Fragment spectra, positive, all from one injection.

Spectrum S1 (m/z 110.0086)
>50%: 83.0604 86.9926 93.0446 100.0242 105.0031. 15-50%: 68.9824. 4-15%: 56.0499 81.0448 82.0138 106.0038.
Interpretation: Reads as magnesium adduct ion (MgC3H4NO2+). Observed at 0.2 min.

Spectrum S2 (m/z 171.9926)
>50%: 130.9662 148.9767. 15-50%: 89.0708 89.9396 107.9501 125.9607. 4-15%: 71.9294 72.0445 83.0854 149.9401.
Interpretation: Likely inorganic or metal-containing ion. Observed at 0.1 min.

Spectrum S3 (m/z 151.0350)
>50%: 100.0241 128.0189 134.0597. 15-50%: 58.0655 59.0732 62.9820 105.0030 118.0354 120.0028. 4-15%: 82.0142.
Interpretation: Reads as magnesium adduct ion (MgC5H7N2O2+). Observed at 0.2 min.

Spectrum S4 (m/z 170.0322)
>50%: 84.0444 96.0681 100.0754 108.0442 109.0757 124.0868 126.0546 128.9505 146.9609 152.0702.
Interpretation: Likely inorganic or metal-containing ion. This scan alone may not settle the call. Observed at 0.3 min.

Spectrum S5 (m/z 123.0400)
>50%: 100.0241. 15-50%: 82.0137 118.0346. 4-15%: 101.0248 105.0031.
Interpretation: Reads as magnesium adduct ion (MgC4H7N2O+). Observed at 0.2 min.

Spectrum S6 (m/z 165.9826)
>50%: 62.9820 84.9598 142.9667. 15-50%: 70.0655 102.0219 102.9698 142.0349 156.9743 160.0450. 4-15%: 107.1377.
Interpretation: Likely inorganic or metal-containing ion. Observed at 0.2 min.

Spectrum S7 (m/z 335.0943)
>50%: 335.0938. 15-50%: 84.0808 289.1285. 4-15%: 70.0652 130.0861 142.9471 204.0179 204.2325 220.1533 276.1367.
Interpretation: By mass alone: 130.0861 C6H12NO2+, 84.0808 C5H10N+, 70.0652 C4H8N+. No formula scored well. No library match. Observed at 0.3 min.

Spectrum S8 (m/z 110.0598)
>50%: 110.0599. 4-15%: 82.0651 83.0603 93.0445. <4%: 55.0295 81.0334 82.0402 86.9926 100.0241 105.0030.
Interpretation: Best ion formula, uncertain: C6H8NO+. Observed at 0.3 min.

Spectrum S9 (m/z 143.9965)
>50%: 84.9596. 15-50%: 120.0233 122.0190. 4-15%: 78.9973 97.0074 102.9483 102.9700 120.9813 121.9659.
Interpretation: Likely inorganic or metal-containing ion. This scan alone may not settle the call. Observed at 0.2 min.

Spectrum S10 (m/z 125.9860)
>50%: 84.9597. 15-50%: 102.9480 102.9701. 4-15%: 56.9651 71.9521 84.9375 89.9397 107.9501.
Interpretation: Likely inorganic or metal-containing ion. Observed at 0.1 min.

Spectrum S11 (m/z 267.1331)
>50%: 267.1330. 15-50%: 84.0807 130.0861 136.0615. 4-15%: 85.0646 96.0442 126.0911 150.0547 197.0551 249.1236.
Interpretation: Composition C13H19N2O4+; not identified further. Another ion of the same compound would help confirm this. Observed at 0.4 min.
Assigned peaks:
267.1330 = C13H19N2O4+ (precursor)
249.1236 = C13H17N2O3+ loss of H2O
197.0551 = C8H9N2O4+ loss of C5H10
150.0547 = C8H8NO2+
130.0861 = C6H12NO2+
126.0911 = C7H12NO+
96.0442 = C5H6NO+
85.0646 = C5H9O+
84.0807 = C5H10N+

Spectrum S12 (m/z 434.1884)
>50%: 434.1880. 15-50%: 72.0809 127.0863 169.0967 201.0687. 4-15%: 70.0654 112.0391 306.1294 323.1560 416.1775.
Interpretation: Ion C17H32N5O4S2+, likely [M+H]+ of C17H31N5O4S2; structure open. Class: Carboxylic acids and derivatives. Observed at 0.4 min.
Assigned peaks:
434.1880 = C17H32N5O4S2+ (precursor)
416.1775 = C17H30N5O3S2+ loss of H2O
323.1560 = C12H27N4O2S2+
306.1294 = C12H24N3O2S2+
169.0967 = C8H13N2O2+
127.0863 = C6H11N2O+
112.0391 = C5H6NO2+
72.0809 = C4H10N+
70.0654 = C4H8N+

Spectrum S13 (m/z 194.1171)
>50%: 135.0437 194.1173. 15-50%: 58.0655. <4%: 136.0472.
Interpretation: [M]+ of C11H16NO2; best candidate, uncertain: (4-carboxyphenyl)methyl-trimethylazanium, C[N+](C)(C)Cc1ccc(C(=O)O)cc1. Observed at 0.1 min.
Possible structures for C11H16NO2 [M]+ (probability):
(4-carboxyphenyl)methyl-trimethylazanium, C[N+](C)(C)Cc1ccc(C(=O)O)cc1, p=0.58
(3-carboxyphenyl)methyl-trimethylazanium, C[N+](C)(C)Cc1cccc(C(=O)O)c1, p=0.06
something else, p=0.36
Assigned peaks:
194.1173 = C11H16NO2+ (precursor)
135.0437 = C8H7O2+ loss of C3H9N
58.0655 = C3H8N+

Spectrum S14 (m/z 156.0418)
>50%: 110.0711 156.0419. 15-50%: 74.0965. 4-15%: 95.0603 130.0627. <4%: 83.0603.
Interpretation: Likely inorganic or metal-containing ion. This scan alone may not settle the call. Observed at 0.3 min.

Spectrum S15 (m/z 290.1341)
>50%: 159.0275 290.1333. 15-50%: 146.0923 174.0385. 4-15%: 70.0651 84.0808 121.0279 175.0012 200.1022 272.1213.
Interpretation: Best ion formula, uncertain: C11H20N3O6+. This scan alone may not settle the call. Observed at 0.4 min.
Assigned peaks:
290.1333 = C11H20N3O6+ (precursor)
200.1022 = C8H14N3O3+ loss of C3H6O3
174.0385 = C6H8NO5+
159.0275 = C4H5N3O4+•
146.0923 = C5H12N3O2+
121.0279 = C7H5O2+
84.0808 = C5H10N+
70.0651 = C4H8N+

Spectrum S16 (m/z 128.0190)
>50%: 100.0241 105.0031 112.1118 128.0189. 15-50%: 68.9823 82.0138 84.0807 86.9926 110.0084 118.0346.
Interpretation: Reads as magnesium adduct ion (MgC3H6NO3+). Observed at 0.2 min.

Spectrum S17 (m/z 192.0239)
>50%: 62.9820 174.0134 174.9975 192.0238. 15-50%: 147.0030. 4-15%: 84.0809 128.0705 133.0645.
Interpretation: Neutral losses: NH3 to 174.9975, H2O to 174.0134, CH3NO to 147.0030, C5H7NO3 to 62.9820. No formula scored well. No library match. Observed at 0.3 min.

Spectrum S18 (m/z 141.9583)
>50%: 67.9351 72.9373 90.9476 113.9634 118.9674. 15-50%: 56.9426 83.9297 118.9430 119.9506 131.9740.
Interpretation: Likely inorganic or metal-containing ion. Observed at 0.0 min.

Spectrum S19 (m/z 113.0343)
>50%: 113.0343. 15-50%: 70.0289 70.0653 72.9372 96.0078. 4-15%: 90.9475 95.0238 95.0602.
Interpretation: Likely Uracil, O=c1cc[nH]c(=O)[nH]1 (C4H4N2O2, [M+H]+). Class: Diazines. Observed at 0.3 min.
Possible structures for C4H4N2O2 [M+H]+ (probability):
Uracil, O=c1cc[nH]c(=O)[nH]1, p=0.79
something else, p=0.21
Assigned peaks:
113.0343 = C4H5N2O2+ (precursor)
96.0078 = C4H2NO2+ loss of NH3
95.0238 = C4H3N2O+ loss of H2O
70.0289 = C3H4NO+ loss of HNCO

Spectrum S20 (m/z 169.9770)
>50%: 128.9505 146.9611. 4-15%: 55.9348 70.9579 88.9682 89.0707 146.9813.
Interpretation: Likely inorganic or metal-containing ion. Observed at 0.2 min.

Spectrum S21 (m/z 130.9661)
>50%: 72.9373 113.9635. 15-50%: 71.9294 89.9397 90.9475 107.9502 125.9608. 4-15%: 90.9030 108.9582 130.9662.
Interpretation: Likely inorganic or metal-containing ion. Observed at 0.0 min.

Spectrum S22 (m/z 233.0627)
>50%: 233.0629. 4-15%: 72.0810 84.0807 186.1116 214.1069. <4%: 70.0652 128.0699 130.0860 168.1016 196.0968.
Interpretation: By mass alone: 70.0652 C4H8N+. No formula scored well. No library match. Observed at 0.3 min.

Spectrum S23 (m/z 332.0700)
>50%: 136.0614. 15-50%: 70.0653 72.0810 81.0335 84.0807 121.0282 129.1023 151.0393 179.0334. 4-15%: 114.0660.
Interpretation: By mass alone: 136.0614 C5H6N5+, 129.1023 C6H13N2O+, 114.0660 C4H8N3O+, 84.0807 C5H10N+, 81.0335 C5H5O+, 72.0810 C4H10N+, 70.0653 C4H8N+. No formula scored well. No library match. Observed at 0.4 min.

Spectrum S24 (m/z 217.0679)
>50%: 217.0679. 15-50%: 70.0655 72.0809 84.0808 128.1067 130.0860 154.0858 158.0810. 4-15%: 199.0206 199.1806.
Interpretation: No formula scored well. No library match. Observed at 0.3 min.

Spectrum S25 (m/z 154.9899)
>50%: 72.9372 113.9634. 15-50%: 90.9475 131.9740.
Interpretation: Likely inorganic or metal-containing ion. Observed at 0.1 min.

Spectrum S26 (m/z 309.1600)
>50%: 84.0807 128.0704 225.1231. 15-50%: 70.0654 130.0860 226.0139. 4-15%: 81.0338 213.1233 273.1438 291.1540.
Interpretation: By mass alone: 130.0860 C6H12NO2+, 128.0704 C6H10NO2+, 84.0807 C5H10N+, 81.0338 C5H5O+, 70.0654 C4H8N+. No formula scored well. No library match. Observed at 0.3 min.

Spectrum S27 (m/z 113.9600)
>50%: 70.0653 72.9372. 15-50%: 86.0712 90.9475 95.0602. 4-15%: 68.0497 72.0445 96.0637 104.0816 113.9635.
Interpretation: Likely inorganic or metal-containing ion. This scan alone may not settle the call. Observed at 0.2 min.

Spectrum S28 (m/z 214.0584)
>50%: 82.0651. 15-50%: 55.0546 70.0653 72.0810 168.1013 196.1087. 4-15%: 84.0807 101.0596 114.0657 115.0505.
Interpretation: Best ion formula, uncertain: C6H13KN3O3+. Observed at 0.3 min.
Possible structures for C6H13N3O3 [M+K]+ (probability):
Citrulline, NC(=O)NCCCC(N)C(=O)O, p=0.19
something else, p=0.81
Assigned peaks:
115.0505 = C4H7N2O2+ loss of C2H6KNO
114.0657 = C4H8N3O+ loss of C2H5KO2
101.0596 = C5H9O2+
84.0807 = C5H10N+
82.0651 = C5H8N+
72.0810 = C4H10N+
70.0653 = C4H8N+
55.0546 = C4H7+

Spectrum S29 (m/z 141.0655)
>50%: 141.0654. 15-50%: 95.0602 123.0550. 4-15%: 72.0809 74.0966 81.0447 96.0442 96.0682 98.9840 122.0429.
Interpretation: Ion C6H9N2O2+, likely [M+H]+ of C6H8N2O2; structure open. Observed at 0.3 min.
Possible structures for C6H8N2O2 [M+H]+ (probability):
imidazole propionate, O=C(O)CCc1c[nH]cn1, p=0.28
something else, p=0.72
Assigned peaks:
141.0654 = C6H9N2O2+ (precursor)
123.0550 = C6H7N2O+ loss of H2O
96.0442 = C5H6NO+ loss of CH3NO
95.0602 = C5H7N2+ loss of CH2O2
81.0447 = C4H5N2+ loss of C2H4O2

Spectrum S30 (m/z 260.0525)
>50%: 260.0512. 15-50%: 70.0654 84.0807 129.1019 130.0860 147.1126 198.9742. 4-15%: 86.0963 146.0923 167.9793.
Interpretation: Best ion formula, uncertain: C11H11NNaO5+. Another ion of the same compound would help confirm this. Observed at 0.3 min.

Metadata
Source: Rattus norvegicus
Instrument: Q Exactive
Preparation in this study: Cecum content extracted in 50% methanol, diluted 10x, 5 uL injected; C18 reverse-phase UHPLC on Thermo Q Exactive, positive mode LC-MS/MS.
Setting: site MI
Extract: 50% MeOH
Method: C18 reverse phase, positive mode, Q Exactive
Material: cecum
Title: CMI - SEED - Cecum Metabolomics
Repository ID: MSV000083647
